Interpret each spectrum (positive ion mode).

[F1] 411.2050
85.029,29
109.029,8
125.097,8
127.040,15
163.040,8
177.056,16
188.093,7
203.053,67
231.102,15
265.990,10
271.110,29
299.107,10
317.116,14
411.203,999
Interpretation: By mass alone: 127.040 C6H7O3+, 125.097 C8H13O+, 109.029 C6H5O2+, 85.029 C4H5O2+. Formula: undetermined. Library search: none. RT 129 s.

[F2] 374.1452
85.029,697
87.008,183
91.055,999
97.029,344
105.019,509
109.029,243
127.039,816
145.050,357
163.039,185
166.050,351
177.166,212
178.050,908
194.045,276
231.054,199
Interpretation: Best ion formula, uncertain: C16H24NO9+. (p = 0.84). RT 130 s.
Peak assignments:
  194.045 = C9H8NO4+
  178.050 = C9H8NO3+
  166.050 = C8H8NO3+
  163.039 = C9H7O3+
  145.050 = C6H9O4+
  127.039 = C6H7O3+
  109.029 = C6H5O2+
  105.019 = C3H5O4+
  97.029 = C5H5O2+
  91.055 = C7H7+
  87.008 = C3H3O3+
  85.029 = C4H5O2+

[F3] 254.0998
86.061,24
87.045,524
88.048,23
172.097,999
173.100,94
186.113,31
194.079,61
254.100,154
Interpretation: [M+Na]+ of C10H17NO5; best candidate, uncertain: 2-[acetyl(2-acetyloxyethyl)amino]ethyl acetate, CC(=O)OCCN(CCOC(C)=O)C(C)=O. Likely class: Carboxylic acids and derivatives. (p = 0.65). RT 130 s.
Candidates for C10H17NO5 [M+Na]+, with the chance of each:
  2-[acetyl(2-acetyloxyethyl)amino]ethyl acetate, CC(=O)OCCN(CCOC(C)=O)C(C)=O: 65%
  not listed: 35%
Peak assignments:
  254.100 = C10H17NNaO5+ (precursor)
  194.079 = C8H13NNaO3+ (loss of C2H4O2)
  172.097 = C8H14NO3+ (loss of C2H3NaO2)
  87.045 = C4H7O2+

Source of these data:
Organism or sample type: Zea mays
Instrument: Q-Exactive
Method: Q-Exactive LC-MS/MS
Health: healthy
Data set: 3D-Maize I
